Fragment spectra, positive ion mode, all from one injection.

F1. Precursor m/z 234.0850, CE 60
55.0543 ... 6.2% [C4H7+] / 55.9344 ... 11.1% / 56.0495 ... 5.8% [C3H6N+] / 56.9649 ... 17.3% / 65.0387 ... 5.1% [C5H5+] /
70.0649 ... 4.9% [C4H8N+] / 80.0495 ... 6.5% [C5H6N+] / 81.0335 ... 5.2% [C5H5O+] / 81.0446 ... 8.1% [C4H5N2+] / 84.9597 ... 7.7% /
90.9476 ... 13.1% / 91.0544 ... 18.0% [C7H7+] / 95.0491 ... 4.7% [C6H7O+] / 95.0605 ... 5.8% [C5H7N2+] / 106.0402 ... 22.8% [C5H4N3+] /
106.0652 ... 4.9% [C7H8N+] / 109.0758 ... 9.8% [C6H9N2+] / 116.9661 ... 6.8% / 118.0652 ... 8.3% [C8H8N+] / 130.0651 ... 6.6% /
131.0602 ... 5.3% [C8H7N2+] / 133.0511 ... 29.2% / 145.0758 ... 5.1% [C9H9N2+ loss of H4NNaO3] / 146.0603 ... 35.8% [C9H8NO+ loss of H5N2NaO2] / 160.0617 ... 10.6% [C7H9N2NaO+•] /
174.0776 ... 100.0% [C8H11N2NaO+•] / 186.0776 ... 5.3% / 200.0930 ... 26.9%
Which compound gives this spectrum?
Ion C9H13N3NaO3+, likely [M+Na]+ of C9H13N3O3; structure open. This ion alone may not settle the call. Estimated probability 0.70.

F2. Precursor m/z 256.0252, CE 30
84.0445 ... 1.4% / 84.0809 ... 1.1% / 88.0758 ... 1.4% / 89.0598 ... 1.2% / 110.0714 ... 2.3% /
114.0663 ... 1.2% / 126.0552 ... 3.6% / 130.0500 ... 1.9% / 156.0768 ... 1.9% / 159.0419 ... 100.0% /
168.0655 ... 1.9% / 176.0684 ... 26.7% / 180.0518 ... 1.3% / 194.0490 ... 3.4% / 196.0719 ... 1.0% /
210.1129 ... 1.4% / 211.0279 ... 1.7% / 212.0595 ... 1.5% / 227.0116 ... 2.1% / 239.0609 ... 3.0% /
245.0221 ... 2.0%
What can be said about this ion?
Losses from the precursor: SO3 to 176.0684. Candidate ion formulas, none certain: C8H11NNaO5S+ (65% of fragment height).

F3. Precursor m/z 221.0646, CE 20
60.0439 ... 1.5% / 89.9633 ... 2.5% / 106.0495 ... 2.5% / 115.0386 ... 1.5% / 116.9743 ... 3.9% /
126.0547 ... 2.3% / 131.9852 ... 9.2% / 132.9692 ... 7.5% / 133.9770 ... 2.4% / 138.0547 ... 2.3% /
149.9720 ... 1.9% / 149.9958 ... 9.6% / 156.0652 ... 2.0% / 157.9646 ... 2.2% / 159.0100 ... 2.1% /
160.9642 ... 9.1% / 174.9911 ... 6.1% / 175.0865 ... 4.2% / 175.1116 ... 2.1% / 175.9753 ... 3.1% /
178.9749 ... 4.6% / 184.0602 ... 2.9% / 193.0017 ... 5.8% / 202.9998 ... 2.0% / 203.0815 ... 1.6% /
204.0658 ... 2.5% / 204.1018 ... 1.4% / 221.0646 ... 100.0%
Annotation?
By mass alone: 126.0547 C6H8NO2+.

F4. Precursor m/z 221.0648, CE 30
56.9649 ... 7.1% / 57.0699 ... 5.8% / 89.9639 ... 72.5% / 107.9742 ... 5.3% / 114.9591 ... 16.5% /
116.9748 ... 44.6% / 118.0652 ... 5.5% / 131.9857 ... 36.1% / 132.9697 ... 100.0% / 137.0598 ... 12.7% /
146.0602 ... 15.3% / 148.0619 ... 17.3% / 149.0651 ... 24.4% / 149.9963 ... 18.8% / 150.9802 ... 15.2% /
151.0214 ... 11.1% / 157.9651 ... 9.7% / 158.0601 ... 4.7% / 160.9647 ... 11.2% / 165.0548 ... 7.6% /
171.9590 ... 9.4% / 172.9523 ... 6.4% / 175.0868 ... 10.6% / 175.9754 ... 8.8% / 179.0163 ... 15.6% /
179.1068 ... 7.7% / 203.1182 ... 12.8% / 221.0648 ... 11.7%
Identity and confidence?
By mass alone: 148.0619 C6H6N5+, 57.0699 C4H9+.

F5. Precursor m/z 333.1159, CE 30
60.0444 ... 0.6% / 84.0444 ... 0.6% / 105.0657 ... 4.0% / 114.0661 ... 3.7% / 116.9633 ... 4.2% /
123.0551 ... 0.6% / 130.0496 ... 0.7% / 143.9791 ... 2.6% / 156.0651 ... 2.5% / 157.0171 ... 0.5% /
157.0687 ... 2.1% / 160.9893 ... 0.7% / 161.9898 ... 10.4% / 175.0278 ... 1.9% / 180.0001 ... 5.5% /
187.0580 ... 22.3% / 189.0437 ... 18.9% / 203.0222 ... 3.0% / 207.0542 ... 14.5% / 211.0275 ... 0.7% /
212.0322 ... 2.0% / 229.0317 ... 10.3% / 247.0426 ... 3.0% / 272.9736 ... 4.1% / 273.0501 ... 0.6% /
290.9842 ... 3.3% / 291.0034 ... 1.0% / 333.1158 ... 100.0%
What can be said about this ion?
Losses from the precursor: C6H10O4 to 187.0580. By mass alone: 114.0661 C4H8N3O+, 105.0657 C3H9N2O2+.

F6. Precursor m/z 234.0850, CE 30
56.0496 ... 5.2% [C3H6N+] / 62.0600 ... 9.3% [C2H8NO+] / 74.0600 ... 14.2% [C3H8NO+] / 84.9597 ... 5.1% / 111.0442 ... 5.0% [C6H7O2+] /
113.9636 ... 4.8% / 114.0663 ... 5.3% [C4H8N3O+] / 122.0602 ... 6.2% [C7H8NO+] / 130.9211 ... 4.9% / 133.9769 ... 5.4% /
137.0596 ... 16.4% [C8H9O2+ loss of CH4N3NaO] / 146.0603 ... 25.7% [C9H8NO+ loss of H5N2NaO2] / 163.0275 ... 5.1% / 164.0704 ... 9.3% [C9H10NO2+ loss of H3N2NaO] / 171.0801 ... 5.1% /
172.9285 ... 7.1% / 174.0774 ... 79.6% [C8H11N2NaO+•] / 174.1126 ... 7.5% / 174.9690 ... 6.4% / 188.0529 ... 6.5% /
188.0708 ... 5.2% / 190.9390 ... 8.1% / 199.0754 ... 7.8% / 207.0098 ... 5.9% / 216.0656 ... 5.0% /
216.0880 ... 6.2% / 216.1242 ... 100.0% / 234.0863 ... 84.8% [C9H13N3NaO3+ (precursor)]
Best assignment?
Ion C9H13N3NaO3+, likely [M+Na]+ of C9H13N3O3; structure open. This ion alone may not settle the call. Estimated probability 0.70.

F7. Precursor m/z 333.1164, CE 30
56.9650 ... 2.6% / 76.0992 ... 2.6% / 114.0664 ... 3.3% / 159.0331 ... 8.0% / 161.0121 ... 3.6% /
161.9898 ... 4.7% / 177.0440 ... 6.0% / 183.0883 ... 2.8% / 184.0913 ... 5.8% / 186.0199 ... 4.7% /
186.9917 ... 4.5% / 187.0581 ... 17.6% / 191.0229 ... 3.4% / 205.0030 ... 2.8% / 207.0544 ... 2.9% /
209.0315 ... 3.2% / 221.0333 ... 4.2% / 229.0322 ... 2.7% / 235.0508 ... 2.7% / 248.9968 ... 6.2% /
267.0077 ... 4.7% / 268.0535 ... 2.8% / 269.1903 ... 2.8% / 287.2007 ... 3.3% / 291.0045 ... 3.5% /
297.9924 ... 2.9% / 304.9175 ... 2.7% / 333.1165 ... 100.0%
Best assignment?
Losses from the precursor: C6H10O4 to 187.0581. By mass alone: 114.0664 C4H8N3O+.

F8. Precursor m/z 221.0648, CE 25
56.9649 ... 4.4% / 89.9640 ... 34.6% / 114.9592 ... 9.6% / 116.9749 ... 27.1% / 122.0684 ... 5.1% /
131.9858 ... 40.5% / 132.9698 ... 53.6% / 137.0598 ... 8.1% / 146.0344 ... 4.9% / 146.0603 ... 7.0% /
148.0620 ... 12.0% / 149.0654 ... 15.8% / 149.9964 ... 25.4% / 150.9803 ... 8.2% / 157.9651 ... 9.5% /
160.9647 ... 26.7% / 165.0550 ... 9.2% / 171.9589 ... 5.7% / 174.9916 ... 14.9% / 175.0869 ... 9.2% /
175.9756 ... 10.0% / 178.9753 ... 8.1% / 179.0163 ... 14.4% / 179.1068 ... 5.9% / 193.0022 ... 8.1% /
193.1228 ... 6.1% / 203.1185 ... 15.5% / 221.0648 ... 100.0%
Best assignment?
By mass alone: 148.0620 C6H6N5+.

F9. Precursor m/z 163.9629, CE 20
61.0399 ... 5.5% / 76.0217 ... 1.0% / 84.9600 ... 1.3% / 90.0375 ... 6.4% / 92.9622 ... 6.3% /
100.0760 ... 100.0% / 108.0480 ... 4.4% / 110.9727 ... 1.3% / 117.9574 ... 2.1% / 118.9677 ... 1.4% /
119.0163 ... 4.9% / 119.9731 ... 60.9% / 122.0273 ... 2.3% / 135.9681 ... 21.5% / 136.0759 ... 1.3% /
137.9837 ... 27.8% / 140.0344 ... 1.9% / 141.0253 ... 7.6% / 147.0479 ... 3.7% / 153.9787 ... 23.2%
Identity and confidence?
Losses from the precursor: CO to 135.9681, CO2 to 119.9731.

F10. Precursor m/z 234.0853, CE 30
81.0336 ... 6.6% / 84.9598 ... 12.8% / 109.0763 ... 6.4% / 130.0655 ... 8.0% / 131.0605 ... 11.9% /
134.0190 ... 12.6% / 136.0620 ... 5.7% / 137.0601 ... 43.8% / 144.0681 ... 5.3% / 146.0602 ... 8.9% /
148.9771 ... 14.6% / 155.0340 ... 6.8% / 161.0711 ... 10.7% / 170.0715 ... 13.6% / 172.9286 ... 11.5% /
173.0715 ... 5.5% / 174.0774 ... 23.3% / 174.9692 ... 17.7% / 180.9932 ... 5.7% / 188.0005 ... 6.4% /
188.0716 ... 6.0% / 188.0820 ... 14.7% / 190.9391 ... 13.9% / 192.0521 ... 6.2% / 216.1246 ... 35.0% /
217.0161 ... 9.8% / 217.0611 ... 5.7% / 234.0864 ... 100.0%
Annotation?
Best ion formula, uncertain: C9H13N3NaO3+. This ion alone may not settle the call.

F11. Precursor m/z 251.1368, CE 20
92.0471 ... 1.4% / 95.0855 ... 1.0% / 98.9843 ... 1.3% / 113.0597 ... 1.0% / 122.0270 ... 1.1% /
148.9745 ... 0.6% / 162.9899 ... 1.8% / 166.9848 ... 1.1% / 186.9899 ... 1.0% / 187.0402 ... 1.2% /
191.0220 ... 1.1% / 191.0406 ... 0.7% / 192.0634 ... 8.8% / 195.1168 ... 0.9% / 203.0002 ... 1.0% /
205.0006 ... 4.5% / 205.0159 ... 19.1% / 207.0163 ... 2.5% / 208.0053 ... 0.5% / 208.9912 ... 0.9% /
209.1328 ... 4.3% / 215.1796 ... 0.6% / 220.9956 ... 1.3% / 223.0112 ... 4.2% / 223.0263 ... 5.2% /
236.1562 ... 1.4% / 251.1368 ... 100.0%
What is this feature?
Losses from the precursor: C3H9N to 192.0634. By mass alone: 113.0597 C6H9O2+, 95.0855 C7H11+.

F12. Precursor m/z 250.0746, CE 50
55.0179 ... 2.8% / 56.9648 ... 3.5% / 58.0652 ... 8.2% [C3H8N+] / 58.9951 ... 19.5% [C2H3S+] / 67.0542 ... 2.9% /
69.0336 ... 5.0% [C4H5O+] / 73.0108 ... 11.0% [C3H5S+] / 76.0217 ... 20.2% [C2H6NS+] / 83.0493 ... 9.0% [C5H7O+] / 84.0807 ... 3.9% /
85.0284 ... 4.0% / 86.9901 ... 7.7% [C3H3OS+] / 88.0393 ... 3.4% / 90.9477 ... 3.2% / 100.0218 ... 17.9% [C4H6NS+] /
105.0006 ... 10.1% [C3H5O2S+] / 111.0442 ... 100.0% [C6H7O2+] / 112.0217 ... 7.3% [C5H6NS+] / 115.0212 ... 3.3% / 121.0647 ... 3.9% /
121.0760 ... 5.4% / 128.0165 ... 4.9% [C5H6NOS+] / 133.0317 ... 6.5% [C5H9O2S+] / 140.0164 ... 5.4% [C6H6NOS+] / 140.0528 ... 2.8% /
146.0269 ... 6.0% [C5H8NO2S+] / 186.0911 ... 3.3% / 205.1335 ... 5.4%
What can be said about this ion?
Ion C9H16NO5S+, likely [M+H]+ of C9H15NO5S; structure open. Likely class: Carboxylic acids and derivatives. Estimated probability 0.83.

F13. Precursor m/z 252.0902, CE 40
55.0543 ... 13.3% [C4H7+] / 56.9648 ... 4.7% / 67.0544 ... 27.1% [C5H7+] / 71.0494 ... 100.0% [C4H7O+] / 81.0448 ... 6.4% /
83.0492 ... 5.0% [C5H7O+] / 84.0444 ... 7.4% [C4H6NO+] / 84.0808 ... 3.8% / 84.9597 ... 4.9% / 85.0648 ... 9.7% [C5H9O+] /
88.0396 ... 21.9% [C3H6NO2+] / 95.0491 ... 7.6% [C6H7O+] / 101.0600 ... 31.7% [C5H9O2+] / 104.1072 ... 17.7% [C5H14NO+] / 107.0604 ... 4.5% /
111.0440 ... 4.4% [C6H7O2+] / 113.0600 ... 45.3% [C6H9O2+] / 117.9822 ... 4.9% / 125.0711 ... 4.9% / 137.0597 ... 3.7% /
179.0337 ... 5.2% / 193.0171 ... 7.8% [C6H9O5S+ loss of C3H9N] / 196.0604 ... 8.1% / 197.9721 ... 6.7% / 209.9929 ... 13.9% /
211.0276 ... 9.0% / 228.0040 ... 4.2% / 229.0497 ... 6.8%
What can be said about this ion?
Ion C9H18NO5S+, likely [M+H]+ of C9H17NO5S; structure open. Estimated probability 0.81.

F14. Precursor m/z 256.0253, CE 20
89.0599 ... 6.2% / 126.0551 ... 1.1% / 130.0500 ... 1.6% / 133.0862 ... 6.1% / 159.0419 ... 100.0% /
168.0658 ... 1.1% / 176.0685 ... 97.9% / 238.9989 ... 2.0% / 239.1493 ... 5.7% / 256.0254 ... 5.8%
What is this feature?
Losses from the precursor: SO3 to 176.0685. Candidate ion formulas, none certain: C8H11NNaO5S+ (85% of fragment height).

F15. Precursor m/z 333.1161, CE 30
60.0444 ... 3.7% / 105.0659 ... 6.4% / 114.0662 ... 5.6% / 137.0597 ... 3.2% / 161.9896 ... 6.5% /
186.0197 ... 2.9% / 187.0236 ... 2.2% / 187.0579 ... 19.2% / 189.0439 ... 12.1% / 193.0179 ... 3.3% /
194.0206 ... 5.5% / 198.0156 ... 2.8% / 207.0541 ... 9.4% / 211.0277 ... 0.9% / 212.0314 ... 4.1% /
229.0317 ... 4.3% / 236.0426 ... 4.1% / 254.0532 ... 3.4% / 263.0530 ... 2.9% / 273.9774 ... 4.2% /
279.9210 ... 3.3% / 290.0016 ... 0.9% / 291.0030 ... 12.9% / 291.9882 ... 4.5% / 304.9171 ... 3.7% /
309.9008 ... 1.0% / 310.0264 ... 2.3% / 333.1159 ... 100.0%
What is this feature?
Losses from the precursor: C6H10O4 to 187.0579. By mass alone: 114.0662 C4H8N3O+, 105.0659 C3H9N2O2+, 60.0444 C2H6NO+.

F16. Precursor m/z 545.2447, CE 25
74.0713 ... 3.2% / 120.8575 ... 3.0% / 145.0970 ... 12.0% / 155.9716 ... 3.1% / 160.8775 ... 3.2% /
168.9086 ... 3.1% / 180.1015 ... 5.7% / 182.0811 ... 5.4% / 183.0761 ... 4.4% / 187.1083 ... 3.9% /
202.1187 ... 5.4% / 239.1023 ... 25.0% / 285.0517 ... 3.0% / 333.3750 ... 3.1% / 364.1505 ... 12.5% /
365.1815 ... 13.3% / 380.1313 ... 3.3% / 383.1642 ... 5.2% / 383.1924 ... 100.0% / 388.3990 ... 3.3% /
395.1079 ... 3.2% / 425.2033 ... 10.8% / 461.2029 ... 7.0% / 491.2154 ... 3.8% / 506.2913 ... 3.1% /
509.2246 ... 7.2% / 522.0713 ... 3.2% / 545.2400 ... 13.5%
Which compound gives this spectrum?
Losses from the precursor: C6H10O5 to 383.1924, C6H12O6 to 365.1815. By mass alone: 145.0970 C6H13N2O2+.

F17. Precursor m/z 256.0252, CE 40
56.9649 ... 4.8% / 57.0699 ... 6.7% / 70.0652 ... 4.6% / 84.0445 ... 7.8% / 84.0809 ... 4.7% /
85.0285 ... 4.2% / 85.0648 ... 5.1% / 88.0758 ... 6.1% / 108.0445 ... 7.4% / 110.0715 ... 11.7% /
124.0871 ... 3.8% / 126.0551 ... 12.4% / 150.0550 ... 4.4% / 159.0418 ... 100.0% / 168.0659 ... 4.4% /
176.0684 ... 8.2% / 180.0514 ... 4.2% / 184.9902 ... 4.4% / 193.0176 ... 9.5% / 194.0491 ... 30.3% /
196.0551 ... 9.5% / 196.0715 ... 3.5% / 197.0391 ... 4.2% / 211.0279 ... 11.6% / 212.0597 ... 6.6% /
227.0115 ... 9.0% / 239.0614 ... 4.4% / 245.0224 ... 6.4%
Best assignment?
Unassigned.

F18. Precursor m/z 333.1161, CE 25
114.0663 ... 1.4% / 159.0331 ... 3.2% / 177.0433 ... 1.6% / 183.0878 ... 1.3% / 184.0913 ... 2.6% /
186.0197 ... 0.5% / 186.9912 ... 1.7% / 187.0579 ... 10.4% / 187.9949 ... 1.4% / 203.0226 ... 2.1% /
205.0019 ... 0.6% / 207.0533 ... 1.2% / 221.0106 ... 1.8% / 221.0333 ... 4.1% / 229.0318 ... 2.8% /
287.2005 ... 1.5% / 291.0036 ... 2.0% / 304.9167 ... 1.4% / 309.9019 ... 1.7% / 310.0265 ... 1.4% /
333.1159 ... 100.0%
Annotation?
Losses from the precursor: C6H10O4 to 187.0579. By mass alone: 114.0663 C4H8N3O+.

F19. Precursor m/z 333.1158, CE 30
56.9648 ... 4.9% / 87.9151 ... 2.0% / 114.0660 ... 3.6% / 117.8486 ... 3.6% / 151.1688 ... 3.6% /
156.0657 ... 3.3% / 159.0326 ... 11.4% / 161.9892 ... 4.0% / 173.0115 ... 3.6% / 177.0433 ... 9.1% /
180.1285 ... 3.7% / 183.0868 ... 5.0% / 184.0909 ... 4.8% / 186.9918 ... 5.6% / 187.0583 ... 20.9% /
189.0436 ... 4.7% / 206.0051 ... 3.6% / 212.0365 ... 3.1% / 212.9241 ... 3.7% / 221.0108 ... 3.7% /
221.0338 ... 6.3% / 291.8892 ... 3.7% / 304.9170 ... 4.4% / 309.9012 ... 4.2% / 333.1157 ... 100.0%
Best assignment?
Losses from the precursor: C6H10O4 to 187.0583. By mass alone: 156.0657 C7H10NO3+, 114.0660 C4H8N3O+.

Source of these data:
Organism listed for the study: Homo sapiens
Title: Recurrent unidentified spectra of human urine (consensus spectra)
